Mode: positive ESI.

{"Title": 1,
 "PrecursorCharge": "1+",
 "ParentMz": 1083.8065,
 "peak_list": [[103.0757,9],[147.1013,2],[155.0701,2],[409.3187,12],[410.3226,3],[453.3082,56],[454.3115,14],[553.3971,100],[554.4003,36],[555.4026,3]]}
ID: The ion is C64H108N4NaO8+. This ion alone may not settle the call. Some main peaks are unassigned, so the spectrum may be mixed. RT = 8.6 min

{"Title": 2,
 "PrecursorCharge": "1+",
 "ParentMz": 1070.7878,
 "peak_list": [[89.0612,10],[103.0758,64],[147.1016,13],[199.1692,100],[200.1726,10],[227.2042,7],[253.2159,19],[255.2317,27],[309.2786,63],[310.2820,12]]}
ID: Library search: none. No confident formula. Fragments with one fitting formula: 89.0612 C4H9O2+. RT = 10.0 min

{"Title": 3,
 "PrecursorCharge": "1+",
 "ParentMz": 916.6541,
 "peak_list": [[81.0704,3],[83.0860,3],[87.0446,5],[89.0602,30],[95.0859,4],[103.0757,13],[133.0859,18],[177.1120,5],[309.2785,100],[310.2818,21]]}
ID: Likely CCCCCCCCC=CCCCCCCCC(=O)OCCOCCOCCOCCOCCOCCOCCOCCOCCOCCOCCOCCOCCOCCO or a close isomer (C46H90O16, [M+NH4]+). RT = 8.0 min.
Possible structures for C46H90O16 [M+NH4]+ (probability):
73% CCCCCCCCC=CCCCCCCCC(=O)OCCOCCOCCOCCOCCOCCOCCOCCOCCOCCOCCOCCOCCOCCO
27% something else
Peak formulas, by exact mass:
87.0446: C4H7O2+
89.0602: C4H9O2+
103.0757: C5H11O2+
133.0859: C6H13O3+
177.1120: C8H17O4+
309.2785: C20H37O2+

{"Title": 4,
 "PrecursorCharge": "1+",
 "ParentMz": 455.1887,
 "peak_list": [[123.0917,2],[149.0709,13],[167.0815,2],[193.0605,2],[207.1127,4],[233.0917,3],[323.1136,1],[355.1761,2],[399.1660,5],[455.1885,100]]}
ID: The ion is C20H32NaO10+. This ion alone may not settle the call. RT = 4.2 min

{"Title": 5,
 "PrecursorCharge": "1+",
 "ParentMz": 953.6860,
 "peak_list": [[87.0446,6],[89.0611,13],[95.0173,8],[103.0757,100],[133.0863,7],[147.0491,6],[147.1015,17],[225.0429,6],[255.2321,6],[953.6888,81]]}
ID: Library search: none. No confident formula. Fragments with one fitting formula: 89.0611 C4H9O2+, 87.0446 C4H7O2+. RT = 10.6 min

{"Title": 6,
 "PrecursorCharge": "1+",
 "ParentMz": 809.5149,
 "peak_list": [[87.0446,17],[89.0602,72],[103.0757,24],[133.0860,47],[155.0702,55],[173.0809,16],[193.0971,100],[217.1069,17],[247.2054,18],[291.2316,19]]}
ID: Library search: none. No confident formula. Fragments with one fitting formula: 89.0602 C4H9O2+, 87.0446 C4H7O2+. Commonly read as 89.0602 (polyethylene glycol unit), though other structures fit. RT = 6.7 min

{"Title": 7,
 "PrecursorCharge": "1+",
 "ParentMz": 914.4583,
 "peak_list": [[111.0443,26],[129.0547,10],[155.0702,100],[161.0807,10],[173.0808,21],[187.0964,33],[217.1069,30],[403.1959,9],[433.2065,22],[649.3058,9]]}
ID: Likely formula C41H68O21 ([M+NH4]+, ion C41H72NO21+). RT = 5.2 min.
Peak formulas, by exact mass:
111.0443: C6H7O2+
129.0547: C6H9O3+
161.0807: C7H13O4+
187.0964: C9H15O4+
217.1069: C10H17O5+
403.1959: C19H31O9+
433.2065: C20H33O10+
649.3058: C30H49O15+

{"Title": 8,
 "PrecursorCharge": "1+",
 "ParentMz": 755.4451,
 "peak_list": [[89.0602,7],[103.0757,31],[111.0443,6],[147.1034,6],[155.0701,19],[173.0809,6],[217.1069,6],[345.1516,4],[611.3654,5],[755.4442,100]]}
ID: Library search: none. No confident formula. Fragments with one fitting formula: 89.0602 C4H9O2+. Commonly read as 89.0602 (polyethylene glycol unit), though other structures fit. RT = 7.7 min

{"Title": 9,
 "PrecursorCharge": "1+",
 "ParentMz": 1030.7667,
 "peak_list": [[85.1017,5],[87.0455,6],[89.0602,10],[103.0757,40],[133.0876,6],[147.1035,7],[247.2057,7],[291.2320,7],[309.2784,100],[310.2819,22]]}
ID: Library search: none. No confident formula. Fragments with one fitting formula: 89.0602 C4H9O2+, 87.0455 C4H7O2+. RT = 10.5 min

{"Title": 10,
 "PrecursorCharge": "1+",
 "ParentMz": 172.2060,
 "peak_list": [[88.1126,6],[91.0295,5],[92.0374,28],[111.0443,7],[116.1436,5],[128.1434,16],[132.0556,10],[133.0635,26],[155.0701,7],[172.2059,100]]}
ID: Ion formula probably C11H26N+. The call may need more than this one scan. RT = 10.3 min

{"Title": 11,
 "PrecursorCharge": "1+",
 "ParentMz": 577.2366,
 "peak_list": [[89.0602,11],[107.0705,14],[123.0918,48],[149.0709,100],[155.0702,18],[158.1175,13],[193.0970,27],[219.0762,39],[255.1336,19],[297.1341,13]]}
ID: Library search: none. No confident formula. Fragments with one fitting formula: 123.0918 C7H11N2+, 107.0705 C4H11O3+, 89.0602 C4H9O2+. RT = 4.5 min

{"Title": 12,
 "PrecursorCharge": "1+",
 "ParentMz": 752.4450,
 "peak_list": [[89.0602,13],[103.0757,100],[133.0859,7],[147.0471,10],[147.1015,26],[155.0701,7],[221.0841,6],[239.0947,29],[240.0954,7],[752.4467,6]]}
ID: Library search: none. No confident formula. Fragments with one fitting formula: 89.0602 C4H9O2+. RT = 7.5 min

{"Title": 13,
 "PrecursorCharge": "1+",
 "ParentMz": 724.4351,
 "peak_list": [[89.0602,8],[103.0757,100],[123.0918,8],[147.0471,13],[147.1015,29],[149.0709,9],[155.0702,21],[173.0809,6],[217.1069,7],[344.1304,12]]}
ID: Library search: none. No confident formula. Fragments with one fitting formula: 123.0918 C7H11N2+, 89.0602 C4H9O2+. RT = 5.0 min

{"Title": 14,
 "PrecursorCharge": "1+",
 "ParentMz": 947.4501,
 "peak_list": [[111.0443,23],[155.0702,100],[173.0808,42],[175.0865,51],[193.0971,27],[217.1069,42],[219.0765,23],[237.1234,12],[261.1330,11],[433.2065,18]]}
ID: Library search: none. No confident formula. RT = 4.7 min

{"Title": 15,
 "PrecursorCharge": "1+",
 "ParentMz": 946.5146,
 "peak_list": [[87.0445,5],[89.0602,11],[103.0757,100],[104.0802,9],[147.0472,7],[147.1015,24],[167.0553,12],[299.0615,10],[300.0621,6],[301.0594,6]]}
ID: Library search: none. No confident formula. Fragments with one fitting formula: 89.0602 C4H9O2+, 87.0445 C4H7O2+. RT = 9.1 min

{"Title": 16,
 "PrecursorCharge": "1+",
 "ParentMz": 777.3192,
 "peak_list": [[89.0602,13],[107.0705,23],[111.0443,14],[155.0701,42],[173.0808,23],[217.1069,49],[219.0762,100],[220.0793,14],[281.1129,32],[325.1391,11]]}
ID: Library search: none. No confident formula. Fragments with one fitting formula: 107.0705 C4H11O3+, 89.0602 C4H9O2+. RT = 4.8 min

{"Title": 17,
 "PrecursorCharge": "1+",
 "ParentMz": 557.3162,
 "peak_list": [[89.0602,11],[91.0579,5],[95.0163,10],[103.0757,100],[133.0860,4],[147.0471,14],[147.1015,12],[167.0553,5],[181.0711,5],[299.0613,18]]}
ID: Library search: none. Formula candidates: C29H49O8S+ (score 0.20, explains 89%). Fragments with one fitting formula: 89.0602 C4H9O2+. RT = 8.6 min

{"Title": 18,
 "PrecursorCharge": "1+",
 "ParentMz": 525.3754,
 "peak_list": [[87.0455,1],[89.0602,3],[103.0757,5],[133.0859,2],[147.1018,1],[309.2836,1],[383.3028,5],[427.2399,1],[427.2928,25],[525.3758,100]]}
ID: Ion formula probably C28H54NaO7+. RT = 8.4 min

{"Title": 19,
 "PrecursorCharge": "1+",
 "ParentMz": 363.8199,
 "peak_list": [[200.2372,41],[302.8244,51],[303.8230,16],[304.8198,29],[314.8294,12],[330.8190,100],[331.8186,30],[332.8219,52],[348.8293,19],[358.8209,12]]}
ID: Reads as inorganic or metal-containing ion. RT = 10.9 min

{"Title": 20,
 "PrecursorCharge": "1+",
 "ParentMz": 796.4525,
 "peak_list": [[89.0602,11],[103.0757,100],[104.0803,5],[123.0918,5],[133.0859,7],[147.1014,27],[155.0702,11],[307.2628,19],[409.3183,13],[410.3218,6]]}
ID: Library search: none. No confident formula. Fragments with one fitting formula: 123.0918 C7H11N2+, 89.0602 C4H9O2+. RT = 8.2 min

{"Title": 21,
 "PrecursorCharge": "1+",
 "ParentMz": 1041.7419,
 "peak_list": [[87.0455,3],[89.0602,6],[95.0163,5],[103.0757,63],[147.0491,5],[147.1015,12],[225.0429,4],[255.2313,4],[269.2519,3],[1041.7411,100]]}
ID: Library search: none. No confident formula. Fragments with one fitting formula: 89.0602 C4H9O2+, 87.0455 C4H7O2+. RT = 10.5 min

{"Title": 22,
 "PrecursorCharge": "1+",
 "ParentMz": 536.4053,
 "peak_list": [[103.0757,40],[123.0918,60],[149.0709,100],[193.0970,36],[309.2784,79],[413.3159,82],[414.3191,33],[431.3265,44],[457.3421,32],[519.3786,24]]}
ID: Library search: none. Formula candidates: C28H55N3NaO5+ (score 0.08, explains 97%). Precursor loses NH3 to 519.3786. Fragments with one fitting formula: 123.0918 C7H11N2+. RT = 7.7 min

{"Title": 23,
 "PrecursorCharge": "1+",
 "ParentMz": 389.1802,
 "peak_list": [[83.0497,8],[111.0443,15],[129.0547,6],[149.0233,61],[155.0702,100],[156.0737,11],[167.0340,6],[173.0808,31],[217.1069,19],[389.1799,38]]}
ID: Tentatively 1,4,7,14,17-pentaoxacyclotricosane-8,13,18,23-tetrone, O=C1CCCCC(=O)OCCOC(=O)CCCCC(=O)OCCOCCO1 (C18H28O9, [M+H]+). RT = 9.6 min.
Possible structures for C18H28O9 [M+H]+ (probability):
65% 1,4,7,14,17-pentaoxacyclotricosane-8,13,18,23-tetrone, O=C1CCCCC(=O)OCCOC(=O)CCCCC(=O)OCCOCCO1
35% something else
Peak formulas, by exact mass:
83.0497: C5H7O+
111.0443: C6H7O2+
129.0547: C6H9O3+
149.0233: C8H5O3+
167.0340: C8H7O4+
217.1069: C10H17O5+ (C8H12O4 lost)
389.1799: precursor

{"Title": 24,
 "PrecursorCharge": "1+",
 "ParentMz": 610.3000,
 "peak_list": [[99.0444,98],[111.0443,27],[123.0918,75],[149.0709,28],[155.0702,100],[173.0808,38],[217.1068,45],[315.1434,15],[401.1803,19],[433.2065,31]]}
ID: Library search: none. No confident formula. Fragments with one fitting formula: 123.0918 C7H11N2+. RT = 4.4 min

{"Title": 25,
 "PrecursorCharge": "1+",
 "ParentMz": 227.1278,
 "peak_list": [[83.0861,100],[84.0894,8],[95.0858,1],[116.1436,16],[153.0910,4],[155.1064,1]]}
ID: Tentatively 1,6-Bis(acryloyloxy)hexane, C=CC(=O)OCCCCCCOC(=O)C=C (C12H18O4, [M+H]+). RT = 5.3 min.
Possible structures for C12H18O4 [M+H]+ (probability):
62% 1,6-Bis(acryloyloxy)hexane, C=CC(=O)OCCCCCCOC(=O)C=C
38% something else
Peak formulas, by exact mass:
83.0861: C6H11+ (C6H8O4 lost)

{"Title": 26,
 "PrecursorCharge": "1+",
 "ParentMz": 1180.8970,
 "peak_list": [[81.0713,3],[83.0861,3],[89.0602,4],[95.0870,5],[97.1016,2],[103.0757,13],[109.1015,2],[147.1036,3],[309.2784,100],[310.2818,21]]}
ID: Ion formula probably C64H126NO17+. RT = 10.6 min.
Possible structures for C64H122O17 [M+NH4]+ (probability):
17% CCCCCCCCC=CCCCCCCCC(=O)OCCOCCOCCOCCOCCOCCOCCOCCOCCOCCOCCOCCOCCOCCOC(=O)CCCCCCCC=CCCCCCCCC (in silico)
83% something else
Peak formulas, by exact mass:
95.0870: C7H11+
103.0757: C5H11O2+
309.2784: C20H37O2+

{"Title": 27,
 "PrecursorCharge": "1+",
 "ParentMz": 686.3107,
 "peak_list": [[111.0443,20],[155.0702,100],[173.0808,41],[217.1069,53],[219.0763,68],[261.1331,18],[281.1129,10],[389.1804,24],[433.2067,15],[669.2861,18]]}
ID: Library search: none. Formula candidates: C38H44N3O9+ (score 0.32, explains 93%). Precursor loses NH3 to 669.2861. RT = 4.8 min

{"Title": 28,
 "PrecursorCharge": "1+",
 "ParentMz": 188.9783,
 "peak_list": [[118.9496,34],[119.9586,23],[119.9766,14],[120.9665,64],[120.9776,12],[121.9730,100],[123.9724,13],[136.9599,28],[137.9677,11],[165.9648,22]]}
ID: Reads as inorganic or metal-containing ion. RT = 11.0 min

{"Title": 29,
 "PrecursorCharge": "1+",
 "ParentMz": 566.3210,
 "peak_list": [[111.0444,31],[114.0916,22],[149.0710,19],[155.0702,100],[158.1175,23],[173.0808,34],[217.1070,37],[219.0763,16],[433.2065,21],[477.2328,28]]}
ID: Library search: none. No confident formula. RT = 4.5 min

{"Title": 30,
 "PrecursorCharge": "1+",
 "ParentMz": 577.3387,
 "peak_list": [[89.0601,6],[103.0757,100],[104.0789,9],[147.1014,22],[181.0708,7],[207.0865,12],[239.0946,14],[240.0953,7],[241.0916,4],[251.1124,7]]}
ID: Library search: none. Formula candidates: C29H53O9S+ (score 0.09, explains 91%). Fragments with one fitting formula: 89.0601 C4H9O2+. RT = 7.8 min

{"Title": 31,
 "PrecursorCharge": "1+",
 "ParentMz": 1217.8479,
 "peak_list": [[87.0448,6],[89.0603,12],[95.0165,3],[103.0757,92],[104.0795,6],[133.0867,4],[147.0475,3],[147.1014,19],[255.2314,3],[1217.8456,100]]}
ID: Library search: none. No confident formula. Fragments with one fitting formula: 89.0603 C4H9O2+, 87.0448 C4H7O2+. RT = 10.3 min

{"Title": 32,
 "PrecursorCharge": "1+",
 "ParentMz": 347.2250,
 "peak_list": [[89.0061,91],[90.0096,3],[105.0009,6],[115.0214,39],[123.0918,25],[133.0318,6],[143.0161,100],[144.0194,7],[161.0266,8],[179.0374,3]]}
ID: [M+H]+ of C18H34O4S; a weak lead is 3-(3-dodecoxy-3-oxopropyl)sulfanylpropanoic acid, CCCCCCCCCCCCOC(=O)CCSCCC(=O)O or something close to it. RT = 7.6 min.
Possible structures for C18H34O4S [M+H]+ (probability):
61% 3-(3-dodecoxy-3-oxopropyl)sulfanylpropanoic acid, CCCCCCCCCCCCOC(=O)CCSCCC(=O)O
39% something else
Peak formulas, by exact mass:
89.0061: C3H5OS+
105.0009: C3H5O2S+
115.0214: C5H7OS+
133.0318: C5H9O2S+
143.0161: C6H7O2S+
161.0266: C6H9O3S+ (C12H26O lost)

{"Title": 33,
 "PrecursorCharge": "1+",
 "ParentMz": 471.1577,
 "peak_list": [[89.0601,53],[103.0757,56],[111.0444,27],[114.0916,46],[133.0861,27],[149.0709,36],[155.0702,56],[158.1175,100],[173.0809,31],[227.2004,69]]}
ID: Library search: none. No confident formula. Fragments with one fitting formula: 89.0601 C4H9O2+. Commonly read as 89.0601 (polyethylene glycol unit), though other structures fit. RT = 4.4 min

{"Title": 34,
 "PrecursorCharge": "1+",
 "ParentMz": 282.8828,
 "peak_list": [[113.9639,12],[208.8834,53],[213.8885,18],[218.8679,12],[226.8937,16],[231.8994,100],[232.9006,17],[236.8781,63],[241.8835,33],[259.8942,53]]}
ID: Reads as inorganic or metal-containing ion. RT = 11.1 min

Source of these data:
Organism: Homo sapiens
MS platform: Q Exactive
Study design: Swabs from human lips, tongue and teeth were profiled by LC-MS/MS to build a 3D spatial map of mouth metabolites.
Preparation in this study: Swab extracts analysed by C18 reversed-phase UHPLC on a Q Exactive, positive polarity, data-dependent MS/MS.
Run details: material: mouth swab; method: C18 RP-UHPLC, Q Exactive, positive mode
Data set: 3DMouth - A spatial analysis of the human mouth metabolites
Keywords: Human, Swab, Mouth, Teeth
